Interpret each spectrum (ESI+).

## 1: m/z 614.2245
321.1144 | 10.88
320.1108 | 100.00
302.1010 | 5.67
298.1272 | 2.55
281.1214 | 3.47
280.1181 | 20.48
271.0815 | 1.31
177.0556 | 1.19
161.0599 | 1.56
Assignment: Tentative formulas, best first: C31H36NO12+ (100% of fragment height); C24H40NO17+ (100% of fragment height). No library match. RT 2.4 min.

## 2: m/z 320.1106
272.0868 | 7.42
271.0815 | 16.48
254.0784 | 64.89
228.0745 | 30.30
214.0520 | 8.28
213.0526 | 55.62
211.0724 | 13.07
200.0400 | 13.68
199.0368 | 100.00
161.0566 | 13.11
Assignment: C14H19NNaO6+; most likely C14H19NO6 as [M+Na]+. No structure assigned. RT 2.3 min.
Peaks:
161.0566 C8H10NaO2+
199.0368 C10H8NaO3+
211.0724 C12H12NaO2+

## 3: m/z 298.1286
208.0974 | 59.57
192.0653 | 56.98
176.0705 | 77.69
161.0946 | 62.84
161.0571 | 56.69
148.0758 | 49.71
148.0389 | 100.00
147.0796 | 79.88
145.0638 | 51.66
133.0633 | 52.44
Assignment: C14H20NO6+; most likely C14H19NO6 as [M+H]+. No structure assigned. RT 2.3 min.
Candidates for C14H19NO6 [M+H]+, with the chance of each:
Triticone E, CCC=C1C=CC(=O)C(O)C12C(=O)N(OC)C(C)(O)C2O 39%
none of these 61%
Peaks:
133.0633 C9H9O+
145.0638 C10H9O+
147.0796 C10H11O+
148.0389 C8H6NO2+
148.0758 C9H10NO+
161.0946 C11H13O+
176.0705 C10H10NO2+
192.0653 C10H10NO3+
208.0974 C11H14NO3+

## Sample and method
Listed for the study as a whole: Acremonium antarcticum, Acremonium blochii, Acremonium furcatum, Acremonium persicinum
Mass spectrometer: impact HD
Preparation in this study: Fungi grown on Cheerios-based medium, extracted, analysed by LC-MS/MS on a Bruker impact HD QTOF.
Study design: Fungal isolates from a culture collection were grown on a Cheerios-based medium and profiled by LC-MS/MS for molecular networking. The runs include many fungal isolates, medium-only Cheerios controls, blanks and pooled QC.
Method: LC-MS/MS, Bruker impact HD
Medium: Cheerios-based medium
Project: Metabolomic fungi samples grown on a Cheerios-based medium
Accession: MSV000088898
